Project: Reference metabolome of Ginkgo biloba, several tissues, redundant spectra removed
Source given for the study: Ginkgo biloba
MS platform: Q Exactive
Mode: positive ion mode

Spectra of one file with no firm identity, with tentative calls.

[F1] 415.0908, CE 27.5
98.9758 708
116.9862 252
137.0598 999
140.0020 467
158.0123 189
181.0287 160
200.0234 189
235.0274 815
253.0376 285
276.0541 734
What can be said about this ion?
Neutral losses: C6H10O5 to 253.0376, C6H12O6 to 235.0274. No formula scored well. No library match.

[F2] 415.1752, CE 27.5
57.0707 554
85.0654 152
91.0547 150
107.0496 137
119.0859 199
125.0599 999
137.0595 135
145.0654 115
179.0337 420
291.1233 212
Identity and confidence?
Best ion formula, uncertain: C23H27O7+.
Assigned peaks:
57.0707 C4H9+
85.0654 C5H9O+
91.0547 C7H7+
107.0496 C7H7O+
119.0859 C9H11+
125.0599 C7H9O2+
137.0595 C8H9O2+
145.0654 C10H9O+
179.0337 C9H7O4+
291.1233 C16H19O5+

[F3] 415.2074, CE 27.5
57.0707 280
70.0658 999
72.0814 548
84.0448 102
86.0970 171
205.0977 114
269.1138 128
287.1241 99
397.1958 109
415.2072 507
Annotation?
Best ion formula, uncertain: C19H31N2O8+.
Assigned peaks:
57.0707 C4H9+
70.0658 C4H8N+
72.0814 C4H10N+
84.0448 C4H6NO+
86.0970 C5H12N+
205.0977 C11H13N2O2+
269.1138 C12H17N2O5+
287.1241 C12H19N2O6+
415.2072 C19H31N2O8+ precursor

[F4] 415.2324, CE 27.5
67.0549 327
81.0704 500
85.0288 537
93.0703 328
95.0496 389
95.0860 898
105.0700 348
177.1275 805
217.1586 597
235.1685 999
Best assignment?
Neutral losses: C6H12O6 to 235.1685. Small ions: 105.0700 C8H9+, 95.0860 C7H11+, 95.0496 C6H7O+, 93.0703 C7H9+, 85.0288 C4H5O2+, 81.0704 C6H9+. No formula scored well. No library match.

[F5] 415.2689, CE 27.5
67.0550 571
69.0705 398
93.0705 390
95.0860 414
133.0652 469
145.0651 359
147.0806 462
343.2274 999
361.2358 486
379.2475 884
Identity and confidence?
Ion C22H39O7+, likely [M+H]+ of C22H38O7; structure open.
Assigned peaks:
67.0550 C5H7+
69.0705 C5H9+
93.0705 C7H9+
95.0860 C7H11+
133.0652 C9H9O+
145.0651 C10H9O+
147.0806 C10H11O+
343.2274 C22H31O3+ (loss of H8O4)
379.2475 C22H35O5+ (loss of 2 H2O)

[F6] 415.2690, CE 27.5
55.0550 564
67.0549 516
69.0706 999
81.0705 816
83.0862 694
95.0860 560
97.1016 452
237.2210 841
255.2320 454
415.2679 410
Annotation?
Ion C22H39O7+, likely [M+H]+ of C22H38O7; structure open.
Assigned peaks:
55.0550 C4H7+
67.0549 C5H7+
69.0706 C5H9+
81.0705 C6H9+
83.0862 C6H11+
95.0860 C7H11+
97.1016 C7H13+
237.2210 C16H29O+
255.2320 C16H31O2+
415.2679 C22H39O7+ precursor

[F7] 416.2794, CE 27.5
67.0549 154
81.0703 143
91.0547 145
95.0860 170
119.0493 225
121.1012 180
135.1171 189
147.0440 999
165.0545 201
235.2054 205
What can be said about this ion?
Ion C25H38NO4+, likely [M+NH4]+ of C25H34O4; structure open.
Assigned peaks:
67.0549 C5H7+
81.0703 C6H9+
91.0547 C7H7+
95.0860 C7H11+
119.0493 C8H7O+
121.1012 C9H13+
135.1171 C10H15+
147.0440 C9H7O2+
165.0545 C9H9O3+
235.2054 C16H27O+

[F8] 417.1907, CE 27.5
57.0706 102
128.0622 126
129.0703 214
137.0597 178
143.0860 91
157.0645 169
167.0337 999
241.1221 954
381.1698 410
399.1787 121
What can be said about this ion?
Ion C23H29O7+, likely [M+H]+ of C23H28O7; structure open.
Assigned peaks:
57.0706 C4H9+
128.0622 C10H8+•
129.0703 C10H9+
137.0597 C8H9O2+
143.0860 C11H11+
157.0645 C11H9O+
167.0337 C8H7O4+
241.1221 C16H17O2+
381.1698 C23H25O5+ (loss of 2 H2O)

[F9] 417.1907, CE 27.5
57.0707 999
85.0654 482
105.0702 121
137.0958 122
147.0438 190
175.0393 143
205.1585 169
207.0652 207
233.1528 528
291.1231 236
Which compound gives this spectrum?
Best ion formula, uncertain: C23H29O7+.
Assigned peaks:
57.0707 C4H9+
85.0654 C5H9O+
105.0702 C8H9+
137.0958 C9H13O+
147.0438 C9H7O2+
175.0393 C10H7O3+
205.1585 C14H21O+
207.0652 C11H11O4+
291.1231 C16H19O5+

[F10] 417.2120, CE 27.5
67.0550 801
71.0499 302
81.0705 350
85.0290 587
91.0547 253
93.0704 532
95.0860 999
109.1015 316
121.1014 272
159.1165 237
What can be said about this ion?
Ion C20H33O9+, likely [M+H]+ of C20H32O9; structure open.
Assigned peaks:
67.0550 C5H7+
71.0499 C4H7O+
81.0705 C6H9+
85.0290 C4H5O2+
91.0547 C7H7+
93.0704 C7H9+
95.0860 C7H11+
109.1015 C8H13+
121.1014 C9H13+
159.1165 C12H15+

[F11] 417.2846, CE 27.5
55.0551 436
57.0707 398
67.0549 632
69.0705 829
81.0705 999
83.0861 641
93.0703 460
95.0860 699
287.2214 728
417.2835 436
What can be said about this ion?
Ion C22H41O7+, likely [M+H]+ of C22H40O7; structure open.
Assigned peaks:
55.0551 C4H7+
57.0707 C4H9+
67.0549 C5H7+
69.0705 C5H9+
81.0705 C6H9+
83.0861 C6H11+
93.0703 C7H9+
95.0860 C7H11+
287.2214 C16H31O4+
417.2835 C22H41O7+ precursor

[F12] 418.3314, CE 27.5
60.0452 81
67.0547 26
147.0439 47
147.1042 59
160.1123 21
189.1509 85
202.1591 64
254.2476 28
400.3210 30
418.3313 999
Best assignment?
Ion C26H44NO3+, likely [M+H]+ of C26H43NO3; structure open.
Assigned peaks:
60.0452 C2H6NO+
67.0547 C5H7+
147.0439 C9H7O2+
147.1042 C10H13N+•
160.1123 C11H14N+
189.1509 C13H19N+•
202.1591 C14H20N+
254.2476 C16H32NO+
400.3210 C26H42NO2+ (loss of H2O)
418.3313 C26H44NO3+ precursor
Structure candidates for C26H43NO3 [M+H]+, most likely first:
CC1C2CCC3(O)C(CC4C3CC(O)C3CC(O)CCC34C)C2CN2CCCCC12: 0.19
CC1CCC2C(O)C3CCC4C(CC5C4CC(O)C4CC(O)CCC45C)C3CN2C1: 0.13
CC(=O)NC1CCC2(C)C(CCC3C2CCC2(C)C(C(C)CCC(=O)O)CCC32)C1: 0.11
CCCCCCCCCCCCCC=CC(O)C(CO)NC(=O)Cc1ccccc1: 0.08
something else: 0.49

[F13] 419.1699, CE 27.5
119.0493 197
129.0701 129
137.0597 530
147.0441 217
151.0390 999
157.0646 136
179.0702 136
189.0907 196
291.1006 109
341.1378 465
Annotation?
Ion C22H27O8+, likely [M+H]+ of C22H26O8; structure open.
Assigned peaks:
119.0493 C8H7O+
129.0701 C10H9+
137.0597 C8H9O2+
147.0441 C9H7O2+
151.0390 C8H7O3+
157.0646 C11H9O+
179.0702 C10H11O3+
189.0907 C12H13O2+
341.1378 C20H21O5+ (loss of C2H6O3)
Structure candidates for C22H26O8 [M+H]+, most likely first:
Olivil monoacetate, COc1cc(CC2(O)COC(c3ccc(O)c(OC)c3)C2COC(C)=O)ccc1O: 0.21
something else: 0.79

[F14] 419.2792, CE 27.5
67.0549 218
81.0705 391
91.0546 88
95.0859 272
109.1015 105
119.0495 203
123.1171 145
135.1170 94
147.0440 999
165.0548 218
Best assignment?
Ranked ion formulas (unconfirmed): C25H39O5+ (score 0.80, explains 87%). Assuming C25H39O5+: fragments: 165.0548 C9H9O3+, 147.0440 C9H7O2+, 135.1170 C10H15+, 123.1171 C9H15+, 119.0495 C8H7O+, 109.1015 C8H13+, 95.0859 C7H11+, 91.0546 C7H7+, 81.0705 C6H9+, 67.0549 C5H7+. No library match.

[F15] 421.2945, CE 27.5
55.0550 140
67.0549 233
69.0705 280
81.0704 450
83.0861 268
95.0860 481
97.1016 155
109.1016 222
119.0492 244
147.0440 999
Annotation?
[M+H]+ of C25H40O5; a weak lead is O=C(C=Cc1ccc(O)cc1)OC(CCCCCCO)CCCCCCCCCO or something close to it.
Assigned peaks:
55.0550 C4H7+
67.0549 C5H7+
69.0705 C5H9+
81.0704 C6H9+
83.0861 C6H11+
95.0860 C7H11+
97.1016 C7H13+
109.1016 C8H13+
119.0492 C8H7O+
147.0440 C9H7O2+
Structure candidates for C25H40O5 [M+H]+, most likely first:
O=C(C=Cc1ccc(O)cc1)OC(CCCCCCO)CCCCCCCCCO: 0.32
something else: 0.68

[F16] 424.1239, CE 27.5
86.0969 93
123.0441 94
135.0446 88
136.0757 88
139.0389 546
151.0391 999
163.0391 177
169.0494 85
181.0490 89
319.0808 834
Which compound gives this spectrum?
Best ion formula, uncertain: C19H22NO10+.
Assigned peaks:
86.0969 C5H12N+
123.0441 C7H7O2+
135.0446 C8H7O2+
136.0757 C8H10NO+
139.0389 C7H7O3+
151.0391 C8H7O3+
163.0391 C9H7O3+
169.0494 C8H9O4+
181.0490 C9H9O4+
319.0808 C16H15O7+

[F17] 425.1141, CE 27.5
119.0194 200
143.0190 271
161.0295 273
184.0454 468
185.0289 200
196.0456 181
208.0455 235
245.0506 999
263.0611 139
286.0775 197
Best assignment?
Neutral losses: C6H10O5 to 263.0611, C6H12O6 to 245.0506. No formula scored well. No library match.

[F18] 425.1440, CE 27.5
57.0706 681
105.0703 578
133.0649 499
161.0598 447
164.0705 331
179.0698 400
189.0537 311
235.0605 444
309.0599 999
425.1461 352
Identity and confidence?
Best ion formula, uncertain: C20H25O10+.
Assigned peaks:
57.0706 C4H9+
105.0703 C8H9+
133.0649 C9H9O+
161.0598 C10H9O2+
179.0698 C10H11O3+
235.0605 C12H11O5+
309.0599 C14H13O8+
425.1461 C20H25O10+ precursor

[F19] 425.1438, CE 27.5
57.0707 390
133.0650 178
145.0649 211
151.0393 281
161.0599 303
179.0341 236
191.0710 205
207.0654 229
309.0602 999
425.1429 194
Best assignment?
Best ion formula, uncertain: C20H25O10+.
Assigned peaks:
57.0707 C4H9+
133.0650 C9H9O+
145.0649 C10H9O+
151.0393 C8H7O3+
161.0599 C10H9O2+
179.0341 C9H7O4+
191.0710 C11H11O3+
207.0654 C11H11O4+
309.0602 C14H13O8+
425.1429 C20H25O10+ precursor

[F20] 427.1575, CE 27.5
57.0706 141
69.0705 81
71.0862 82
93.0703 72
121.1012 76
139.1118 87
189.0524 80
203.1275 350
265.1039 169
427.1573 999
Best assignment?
Neutral losses: C6H10O5 to 265.1039. Small ions: 139.1118 C9H15O+, 121.1012 C9H13+, 93.0703 C7H9+. No formula scored well. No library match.

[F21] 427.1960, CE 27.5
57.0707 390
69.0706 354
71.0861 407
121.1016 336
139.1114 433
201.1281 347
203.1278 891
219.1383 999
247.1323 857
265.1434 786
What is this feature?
Ion C21H31O9+, likely [M+H]+ of C21H30O9; structure open.
Assigned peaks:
57.0707 C4H9+
69.0706 C5H9+
71.0861 C5H11+
121.1016 C9H13+
139.1114 C9H15O+
201.1281 C14H17O+
203.1278 C10H19O4+
219.1383 C14H19O2+
247.1323 C15H19O3+
265.1434 C15H21O4+

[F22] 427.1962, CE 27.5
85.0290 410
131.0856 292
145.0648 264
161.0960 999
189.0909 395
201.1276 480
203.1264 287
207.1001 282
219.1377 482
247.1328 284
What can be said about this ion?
Ion C21H31O9+, likely [M+H]+ of C21H30O9; structure open.
Assigned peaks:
85.0290 C4H5O2+
131.0856 C10H11+
145.0648 C10H9O+
161.0960 C11H13O+
189.0909 C12H13O2+
201.1276 C14H17O+
219.1377 C14H19O2+
247.1328 C15H19O3+

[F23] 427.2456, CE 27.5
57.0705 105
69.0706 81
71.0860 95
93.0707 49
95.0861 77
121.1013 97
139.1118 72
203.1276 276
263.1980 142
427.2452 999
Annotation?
Small ions: 139.1118 C9H15O+, 121.1013 C9H13+, 95.0861 C7H11+, 71.0860 C5H11+. No formula scored well. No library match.

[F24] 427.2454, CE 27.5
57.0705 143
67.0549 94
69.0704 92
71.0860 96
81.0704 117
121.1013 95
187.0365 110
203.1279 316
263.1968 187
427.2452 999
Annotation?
Small ions: 121.1013 C9H13+, 81.0704 C6H9+, 71.0860 C5H11+, 69.0704 C5H9+. No formula scored well. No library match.

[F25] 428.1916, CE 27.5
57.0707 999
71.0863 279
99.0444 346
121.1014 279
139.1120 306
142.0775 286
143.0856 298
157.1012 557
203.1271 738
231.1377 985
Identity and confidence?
Best ion formula, uncertain: C20H30NO9+.
Assigned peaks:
57.0707 C4H9+
71.0863 C5H11+
99.0444 C5H7O2+
121.1014 C9H13+
139.1120 C9H15O+
142.0775 C11H10+•
143.0856 C11H11+
157.1012 C12H13+
203.1271 C10H19O4+
231.1377 C15H19O2+

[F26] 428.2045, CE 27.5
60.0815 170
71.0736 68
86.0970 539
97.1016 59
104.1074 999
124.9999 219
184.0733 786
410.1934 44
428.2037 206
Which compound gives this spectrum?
Probably LPC 9:1;O2, C17H34NO9P, as [M+H]+.
Assigned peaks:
60.0815 C3H10N+
86.0970 C5H12N+
97.1016 C7H13+
104.1074 C5H14NO+
124.9999 C2H6O4P+
184.0733 C5H15NO4P+
410.1934 C17H33NO8P+ (loss of H2O)
428.2037 C17H35NO9P+ precursor

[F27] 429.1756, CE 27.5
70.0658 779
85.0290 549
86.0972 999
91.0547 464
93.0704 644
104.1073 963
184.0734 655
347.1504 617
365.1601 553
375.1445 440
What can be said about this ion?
Neutral losses: 3 H2O to 375.1445, CH2O2 + H2O to 365.1601. Small ions: 104.1073 C5H14NO+, 93.0704 C7H9+, 91.0547 C7H7+, 85.0290 C4H5O2+. No formula scored well. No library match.

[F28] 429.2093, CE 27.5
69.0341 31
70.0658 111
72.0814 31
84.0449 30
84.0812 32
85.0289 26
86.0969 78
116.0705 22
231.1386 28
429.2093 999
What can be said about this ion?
Small ions: 116.0705 C5H10NO2+, 86.0969 C5H12N+, 85.0289 C4H5O2+, 84.0812 C5H10N+, 84.0449 C4H6NO+. No formula scored well. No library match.

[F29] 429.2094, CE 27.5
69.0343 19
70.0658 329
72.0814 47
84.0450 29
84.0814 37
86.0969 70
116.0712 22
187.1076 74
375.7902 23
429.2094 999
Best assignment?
Small ions: 116.0712 C5H10NO2+, 86.0969 C5H12N+, 84.0814 C5H10N+, 84.0450 C4H6NO+, 72.0814 C4H10N+. No formula scored well. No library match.

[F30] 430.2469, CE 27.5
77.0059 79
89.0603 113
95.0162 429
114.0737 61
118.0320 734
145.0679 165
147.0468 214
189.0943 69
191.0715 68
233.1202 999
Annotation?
Small ions: 89.0603 C4H9O2+. Ranked ion formulas (unconfirmed): C18H40NO8S+ (score 0.10, explains 81%). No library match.

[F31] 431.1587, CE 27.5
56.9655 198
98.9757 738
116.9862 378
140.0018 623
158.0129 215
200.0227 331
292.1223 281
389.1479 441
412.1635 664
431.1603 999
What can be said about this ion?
Likely calcium adduct ion: CaC18H31O9+.

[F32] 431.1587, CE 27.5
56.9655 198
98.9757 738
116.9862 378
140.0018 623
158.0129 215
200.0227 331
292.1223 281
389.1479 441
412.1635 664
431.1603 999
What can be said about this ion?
Likely calcium adduct ion: CaC18H31O9+.

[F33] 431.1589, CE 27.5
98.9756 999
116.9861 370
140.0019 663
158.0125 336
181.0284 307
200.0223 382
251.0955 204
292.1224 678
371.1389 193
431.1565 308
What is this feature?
Likely calcium adduct ion: CaC18H31O9+.

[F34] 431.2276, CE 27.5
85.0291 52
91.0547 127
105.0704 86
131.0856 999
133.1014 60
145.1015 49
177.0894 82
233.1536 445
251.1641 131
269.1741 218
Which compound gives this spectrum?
Best ion formula, uncertain: C21H35O9+.
Assigned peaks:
85.0291 C4H5O2+
91.0547 C7H7+
105.0704 C8H9+
131.0856 C10H11+
133.1014 C10H13+
145.1015 C11H13+
233.1536 C15H21O2+
251.1641 C15H23O3+
269.1741 C15H25O4+
Structure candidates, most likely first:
CC1=C2CC(O)(C(C)(C)O)C(OC3OC(CO)C(O)C(O)C3O)CC(C)C2CC1=O as [M+H]+: 0.16
Atractyloside A, CC(C)(OC1OC(CO)C(O)C(O)C1O)C1CCC(O)(CO)C2CC(=O)C(C)(O)C2C1 as [M+H-H2O]+: 0.05
something else: 0.79
